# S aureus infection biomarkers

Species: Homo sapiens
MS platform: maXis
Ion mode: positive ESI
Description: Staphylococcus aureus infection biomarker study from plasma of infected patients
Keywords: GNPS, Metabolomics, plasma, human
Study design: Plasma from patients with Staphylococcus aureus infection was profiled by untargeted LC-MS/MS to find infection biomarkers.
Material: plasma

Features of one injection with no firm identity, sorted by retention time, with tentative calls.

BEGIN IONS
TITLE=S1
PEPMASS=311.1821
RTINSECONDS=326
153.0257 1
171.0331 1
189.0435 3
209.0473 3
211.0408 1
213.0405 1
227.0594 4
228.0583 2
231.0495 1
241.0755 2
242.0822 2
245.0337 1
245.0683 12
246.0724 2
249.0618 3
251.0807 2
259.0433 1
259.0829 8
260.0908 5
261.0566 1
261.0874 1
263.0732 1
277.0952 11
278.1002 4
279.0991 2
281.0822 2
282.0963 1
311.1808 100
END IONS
Composition C15H28NaO5+; not identified further. Another ion of the same compound would help confirm this.

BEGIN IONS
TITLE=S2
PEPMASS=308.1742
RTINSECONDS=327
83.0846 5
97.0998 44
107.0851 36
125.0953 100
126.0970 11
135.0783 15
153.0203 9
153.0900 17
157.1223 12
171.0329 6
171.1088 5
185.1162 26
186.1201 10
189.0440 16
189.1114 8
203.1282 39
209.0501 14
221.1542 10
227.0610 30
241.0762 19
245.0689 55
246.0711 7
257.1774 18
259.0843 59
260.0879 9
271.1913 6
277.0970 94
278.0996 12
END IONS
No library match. Formula: undetermined. By mass alone: 157.1223 C9H17O2+, 107.0851 C8H11+, 97.0998 C7H13+, 83.0846 C6H11+.

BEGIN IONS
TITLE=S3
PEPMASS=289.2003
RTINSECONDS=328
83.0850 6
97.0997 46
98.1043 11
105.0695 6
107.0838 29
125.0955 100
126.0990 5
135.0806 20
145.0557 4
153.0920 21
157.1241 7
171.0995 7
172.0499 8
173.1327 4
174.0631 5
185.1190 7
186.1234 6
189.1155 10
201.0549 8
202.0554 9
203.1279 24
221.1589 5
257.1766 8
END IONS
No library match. Tentative formulas, best first: C15H29O5+ (score 0.45, explains 45%). By mass alone: 105.0695 C8H9+, 97.0997 C7H13+, 83.0850 C6H11+.

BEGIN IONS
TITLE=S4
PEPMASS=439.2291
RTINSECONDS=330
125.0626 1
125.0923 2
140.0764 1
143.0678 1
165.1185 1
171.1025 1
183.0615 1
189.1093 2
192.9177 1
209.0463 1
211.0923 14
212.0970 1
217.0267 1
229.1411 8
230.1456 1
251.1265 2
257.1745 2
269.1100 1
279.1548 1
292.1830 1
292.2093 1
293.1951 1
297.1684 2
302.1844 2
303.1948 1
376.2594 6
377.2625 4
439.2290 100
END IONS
Best ion formula, uncertain: C21H36NaO8+. (p = 0.54).
Peak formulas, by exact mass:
125.0923 = C6H14NaO+
143.0678 = C5H12NaO3+
183.0615 = C7H12NaO4+
211.0923 = C9H16NaO4+
251.1265 = C14H19O4+
257.1745 = C14H25O4+
279.1548 = C14H24NaO4+
293.1951 = C14H29O6+
297.1684 = C16H25O5+
303.1948 = C19H27O3+
439.2290 = C21H36NaO8+ precursor

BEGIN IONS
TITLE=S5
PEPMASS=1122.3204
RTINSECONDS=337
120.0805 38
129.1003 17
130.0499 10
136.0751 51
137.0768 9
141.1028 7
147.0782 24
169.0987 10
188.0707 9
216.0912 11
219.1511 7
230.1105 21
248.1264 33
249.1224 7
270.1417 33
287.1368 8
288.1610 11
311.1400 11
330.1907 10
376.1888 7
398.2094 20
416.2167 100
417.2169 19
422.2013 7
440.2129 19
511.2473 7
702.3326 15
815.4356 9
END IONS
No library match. Formula: undetermined. By mass alone: 141.1028 C7H13N2O+, 130.0499 C5H8NO3+, 120.0805 C8H10N+. Commonly read as 120.0805 (phenylalanine immonium), though other structures fit.

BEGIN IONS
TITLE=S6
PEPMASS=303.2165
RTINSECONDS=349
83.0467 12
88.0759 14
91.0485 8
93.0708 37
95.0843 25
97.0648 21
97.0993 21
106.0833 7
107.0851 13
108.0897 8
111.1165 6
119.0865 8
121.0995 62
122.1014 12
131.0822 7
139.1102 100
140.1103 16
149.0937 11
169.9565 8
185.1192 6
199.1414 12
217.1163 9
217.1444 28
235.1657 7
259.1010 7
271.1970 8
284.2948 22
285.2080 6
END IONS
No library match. Formula: undetermined. By mass alone: 111.1165 C8H15+, 88.0759 C4H10NO+.

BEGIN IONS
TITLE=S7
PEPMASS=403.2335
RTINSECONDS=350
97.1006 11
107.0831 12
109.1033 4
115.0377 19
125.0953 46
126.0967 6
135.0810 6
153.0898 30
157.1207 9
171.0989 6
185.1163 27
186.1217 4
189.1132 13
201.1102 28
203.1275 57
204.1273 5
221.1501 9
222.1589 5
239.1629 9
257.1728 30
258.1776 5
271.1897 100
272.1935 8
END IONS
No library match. Formula: undetermined. Losses from the precursor: C5H8O4 to 271.1897, C6H10O4 to 257.1728. By mass alone: 135.0810 C9H11O+, 97.1006 C7H13+.

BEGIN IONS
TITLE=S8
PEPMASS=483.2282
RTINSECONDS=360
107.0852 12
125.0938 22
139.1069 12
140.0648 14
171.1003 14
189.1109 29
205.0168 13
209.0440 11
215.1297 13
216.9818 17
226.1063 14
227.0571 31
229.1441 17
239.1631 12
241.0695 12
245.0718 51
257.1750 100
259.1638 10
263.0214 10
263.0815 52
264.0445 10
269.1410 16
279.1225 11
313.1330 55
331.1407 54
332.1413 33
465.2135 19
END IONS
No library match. Formula: undetermined. Losses from the precursor: H2O to 465.2135. By mass alone: 107.0852 C8H11+.
